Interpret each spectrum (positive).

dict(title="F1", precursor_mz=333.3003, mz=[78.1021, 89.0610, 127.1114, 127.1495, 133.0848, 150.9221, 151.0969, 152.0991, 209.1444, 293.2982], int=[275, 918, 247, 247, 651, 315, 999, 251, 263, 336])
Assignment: Likely formula C19H40O4 ([M+H]+, ion C19H41O4+). RT 438 s.

dict(title="F2", precursor_mz=350.3271, mz=[89.0592, 113.1365, 133.0850, 151.0963, 152.1033, 271.2660, 313.2734, 329.2613, 333.3001, 334.3035], int=[194, 91, 259, 999, 183, 96, 130, 101, 992, 161], ion=["", "", "", "C6H15O4+", "", "", "", "", "C19H41O4+", ""])
Assignment: Tentatively 2-[2-(2-tridecoxyethoxy)ethoxy]ethanol, CCCCCCCCCCCCCOCCOCCOCCO or a related isomer (C19H40O4, [M+NH4]+). This scan alone may not settle the call. Estimated probability 0.64. RT 439 s.
Ranked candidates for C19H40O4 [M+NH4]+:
2-[2-(2-tridecoxyethoxy)ethoxy]ethanol, CCCCCCCCCCCCCOCCOCCOCCO: 0.64
not listed: 0.36

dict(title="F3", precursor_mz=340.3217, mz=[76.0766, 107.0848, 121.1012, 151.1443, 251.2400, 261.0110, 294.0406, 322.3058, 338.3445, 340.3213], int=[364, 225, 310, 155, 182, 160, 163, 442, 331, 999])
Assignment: Best ion formula, uncertain: C21H42NO2+. Much of the strong signal is not assigned to this ion. RT 441 s.

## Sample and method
Source: Homo sapiens
Instrument: maXis
Sample metadata: method: C18 positive ESI, maXis Q-TOF; time: week 9; material: skin swab, Arm; treatment: personal products resumed; clinical group: healthy
Study: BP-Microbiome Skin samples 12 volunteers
